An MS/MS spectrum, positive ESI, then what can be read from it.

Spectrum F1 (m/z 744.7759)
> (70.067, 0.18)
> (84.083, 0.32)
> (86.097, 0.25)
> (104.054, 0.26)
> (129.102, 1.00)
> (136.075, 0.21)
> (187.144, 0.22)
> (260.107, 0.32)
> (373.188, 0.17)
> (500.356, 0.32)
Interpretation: Small ions: 129.102 C6H13N2O+, 86.097 C5H12N+. No formula scored well. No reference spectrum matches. Observed at 3.9 min.

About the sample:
Sample origin: Mus musculus
Acquired on: impact
Preparation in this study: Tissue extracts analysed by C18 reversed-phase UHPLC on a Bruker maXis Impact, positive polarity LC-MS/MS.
Method: C18 RP-UHPLC positive maXis Impact
Material: vagina
Treatment: Candida colonization
